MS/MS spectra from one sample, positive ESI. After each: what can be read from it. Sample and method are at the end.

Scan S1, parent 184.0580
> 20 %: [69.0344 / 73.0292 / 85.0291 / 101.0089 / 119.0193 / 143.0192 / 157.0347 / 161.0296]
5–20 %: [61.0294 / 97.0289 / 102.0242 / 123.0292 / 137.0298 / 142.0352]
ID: Small ions: 85.0291 C4H5O2+. CE 27.5.

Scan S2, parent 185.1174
> 20 %: [55.0551 [C4H7+ (C6H10O3 lost)] / 68.9979 [C3HO2+ (C7H16O lost)] / 69.0707 [C5H9+ (C5H8O3 lost)] / 79.0550 [C6H7+ (C4H10O3 lost)] / 81.0706 [C6H9+ (C4H8O3 lost)] / 87.0084 [C3H3O3+ (C7H14 lost)] / 93.0706 [C7H9+ (C3H8O3 lost)] / 97.0654 [C6H9O+ (C4H8O2 lost)] / 111.0445 [C6H7O2+ (C4H10O lost)] / 121.1016 [C9H13+ (CH2O2 + H2O lost)] / 125.0964 [C8H13O+ (C2H4O2 lost)] / 139.1120 [C9H15O+ (CH2O2 lost)] / 167.1069 [C10H15O2+ (H2O lost)] / 185.1175 [C10H17O3+ precursor]]
ID: Ion C10H17O3+, likely [M+H]+ of C10H16O3; structure open. CE 27.5.
Ranked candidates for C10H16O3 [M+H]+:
  CCCCCC1CC(O)=CC(=O)O1 (in silico), p=0.12
  2-hexyl-3-hydroxy-2H-furan-5-one, CCCCCCC1OC(=O)C=C1O, p=0.05
  3-hydroxy-2-pentyl-2,3-dihydropyran-6-one, CCCCCC1OC(=O)C=CC1O, p=0.03
  not listed, p=0.80

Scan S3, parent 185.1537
> 20 %: [55.0551 [C4H7+ (C7H14O2 lost)] / 57.0708 [C4H9+ (C7H12O2 lost)] / 67.0551 [C5H7+ (C6H14O2 lost)] / 69.0707 [C5H9+ (C6H12O2 lost)] / 81.0706 [C6H9+ (C5H12O2 lost)] / 83.0862 [C6H11+ (C5H10O2 lost)] / 93.0705 [C7H9+ (C4H12O2 lost)] / 95.0862 [C7H11+ (C4H10O2 lost)] / 97.0654 [C6H9O+ (C5H12O lost)] / 107.0860 [C8H11+ (C3H10O2 lost)] / 111.0809 [C7H11O+ (C4H10O lost)] / 121.1016 [C9H13+ (C2H8O2 lost)] / 149.1327 [C11H17+ (2 H2O lost)] / 167.1433 [C11H19O+ (H2O lost)]]
ID: Likely delta-Undecalactone, CCCCCCC1CCCC(=O)O1 or a close isomer (C11H20O2, [M+H]+). CE 27.5.
Ranked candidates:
  delta-Undecalactone, CCCCCCC1CCCC(=O)O1 as [M+H]+, p=0.31
  11-hydroxyundecanoic acid, O=C(O)CCCCCCCCCCO as [M+H-H2O]+, p=0.06
  CCCCCCC1(C)CCC(=O)O1 as [M+H]+, p=0.04
  not listed, p=0.59

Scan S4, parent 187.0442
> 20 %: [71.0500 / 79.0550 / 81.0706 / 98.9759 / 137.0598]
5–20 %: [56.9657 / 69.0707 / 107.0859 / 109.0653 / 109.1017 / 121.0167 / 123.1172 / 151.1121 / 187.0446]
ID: Small ions: 109.0653 C7H9O+, 107.0859 C8H11+, 81.0706 C6H9+. CE 27.5.

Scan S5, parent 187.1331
> 20 %: [71.0500 [C4H7O+ (C6H12O2 lost)] / 81.0707 [C6H9+ (C4H10O3 lost)]]
5–20 %: [69.0708 [C5H9+ (C5H10O3 lost)] / 79.0550 [C6H7+ (C4H12O3 lost)] / 83.0499 [C5H7O+ (C5H12O2 lost)] / 97.0654 [C6H9O+ (C4H10O2 lost)] / 99.0809 [C6H11O+ (C4H8O2 lost)] / 107.0861 [C8H11+ (C2H8O3 lost)] / 109.1017 [C8H13+ (C2H6O3 lost)] / 111.1173 [C8H15+ (C2H4O3 lost)] / 123.1173 [C9H15+ (CH2O2 + H2O lost)] / 139.1118 [C9H15O+ (CH4O2 lost)] / 151.1120 [C10H15O+ (2 H2O lost)] / 169.1225 [C10H17O2+ (H2O lost)]]
ID: Ion C10H19O3+, likely [M+H]+ of C10H18O3; structure open. CE 27.5.

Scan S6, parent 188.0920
> 20 %: [56.9657 / 69.0343 [C4H5O+ (C4H9NO3 lost)] / 72.0816 [C4H10N+ (C4H4O4 lost)] / 85.0291 [C4H5O2+ (C4H9NO2 lost)] / 97.0290 [C5H5O2+ (C3H9NO2 lost)] / 98.9759 / 112.9914 / 128.0709 [C6H10NO2+ (C2H4O2 lost)] / 131.0019 / 142.0865 [C7H12NO2+ (CH2O2 lost)] / 146.0813 [C6H12NO3+ (C2H2O lost)] / 168.0361 / 176.0338 / 188.0918 [C8H14NO4+ precursor]]
ID: Ion C8H14NO4+, likely [M+H]+ of C8H13NO4; structure open. CE 27.5.

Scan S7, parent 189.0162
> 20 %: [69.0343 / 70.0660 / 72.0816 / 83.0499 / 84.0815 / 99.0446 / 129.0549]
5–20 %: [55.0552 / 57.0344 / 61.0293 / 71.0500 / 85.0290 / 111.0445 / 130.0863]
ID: Small ions: 85.0290 C4H5O2+. CE 27.5.

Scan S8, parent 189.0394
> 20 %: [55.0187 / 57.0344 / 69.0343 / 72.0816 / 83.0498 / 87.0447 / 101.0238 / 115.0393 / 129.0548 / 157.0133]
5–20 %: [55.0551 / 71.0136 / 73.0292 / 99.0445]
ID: Mass differences fit CH4O to 157.0133, C2H2O3 to 115.0393. Small ions: 157.0133 C6H5O5+, 129.0548 C6H9O3+, 115.0393 C5H7O3+, 101.0238 C4H5O3+, 99.0445 C5H7O2+, 87.0447 C4H7O2+, 83.0498 C5H7O+. CE 27.5.

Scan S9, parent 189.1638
> 20 %: [69.0343 / 83.0499 / 95.0861 [C7H11+ (C7H10 lost)] / 105.0704 [C8H9+ (C6H12 lost)] / 119.0859 [C9H11+ (C5H10 lost)] / 133.1014 [C10H13+ (C4H8 lost)] / 147.1171 [C11H15+ (C3H6 lost)] / 189.1639 [C14H21+ precursor]]
5–20 %: [55.0551 [C4H7+ (C10H14 lost)] / 69.0707 [C5H9+ (C9H12 lost)] / 91.0548 [C7H7+ (C7H14 lost)] / 107.0861 [C8H11+ (C6H10 lost)] / 129.0550 / 174.0673]
ID: Composition C14H21+; not identified further. CE 27.5.

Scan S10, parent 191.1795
> 20 %: [69.0708 [C5H9+ (C9H14 lost)] / 79.0550 [C6H7+ (C8H16 lost)] / 91.0549 [C7H7+ (C7H16 lost)] / 93.0705 [C7H9+ (C7H14 lost)] / 95.0861 [C7H11+ (C7H12 lost)] / 107.0860 [C8H11+ (C6H12 lost)] / 109.1016 [C8H13+ (C6H10 lost)] / 121.0287 / 121.1015 [C9H13+ (C5H10 lost)] / 135.0443 / 135.1170 [C10H15+ (C4H8 lost)] / 149.0235 / 163.0391 / 191.1796 [C14H23+ precursor]]
ID: Tentative composition C14H23+. CE 27.5.

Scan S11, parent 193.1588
> 20 %: [95.0497 [C6H7O+ (C7H14 lost)] / 105.0703 [C8H9+ (C5H12O lost)] / 119.0859 [C9H11+ (C4H10O lost)] / 133.0650 / 133.1014 [C10H13+ (C3H8O lost)] / 151.0391 / 161.0598 / 175.1483 [C13H19+ (H2O lost)]]
5–20 %: [67.0551 [C5H7+ (C8H14O lost)] / 79.0549 [C6H7+ (C7H14O lost)] / 95.0860 [C7H11+ (C6H10O lost)] / 103.0547 [C8H7+ (C5H14O lost)] / 115.0547 / 123.0443]
ID: Composition C13H21O+; not identified further. CE 27.5.

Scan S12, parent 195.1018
> 20 %: [79.0550 [C6H7+ (C5H8O3 lost)] / 93.0705 [C7H9+ (C4H6O3 lost)] / 107.0860 [C8H11+ (C3H4O3 lost)] / 117.0703 [C9H9+ (C2H6O3 lost)] / 121.0652 [C8H9O+ (C3H6O2 lost)] / 131.0858 [C10H11+ (CH2O2 + H2O lost)] / 135.0806 [C9H11O+ (C2H4O2 lost)] / 138.0663 / 149.0963 [C10H13O+ (CH2O2 lost)] / 195.1025 [C11H15O3+ precursor]]
5–20 %: [91.0548 [C7H7+ (C4H8O3 lost)] / 107.0497 [C7H7O+ (C4H8O2 lost)] / 110.0717 / 177.0911 [C11H13O2+ (H2O lost)]]
ID: Ion C11H15O3+, likely [M+H]+ of C11H14O3; structure open. CE 27.5.

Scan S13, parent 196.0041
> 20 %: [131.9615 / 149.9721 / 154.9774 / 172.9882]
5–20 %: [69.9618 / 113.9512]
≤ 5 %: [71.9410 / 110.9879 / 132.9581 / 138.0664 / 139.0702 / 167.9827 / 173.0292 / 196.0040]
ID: Reads as inorganic or metal-containing ion. CE 27.5.

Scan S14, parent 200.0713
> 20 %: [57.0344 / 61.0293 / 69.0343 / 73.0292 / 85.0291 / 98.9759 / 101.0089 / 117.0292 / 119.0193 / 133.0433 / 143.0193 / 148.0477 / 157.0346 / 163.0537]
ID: Unassigned. CE 27.5.

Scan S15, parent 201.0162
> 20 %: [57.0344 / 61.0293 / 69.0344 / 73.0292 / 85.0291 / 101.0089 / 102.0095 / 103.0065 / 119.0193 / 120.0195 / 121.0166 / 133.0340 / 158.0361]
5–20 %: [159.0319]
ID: Unassigned. CE 27.5.

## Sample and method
Study organism: Osmanthus fragrans
Acquired on: Q Exactive
Study: Reference metabolome of Osmanthus fragrans, several tissues, redundant spectra removed
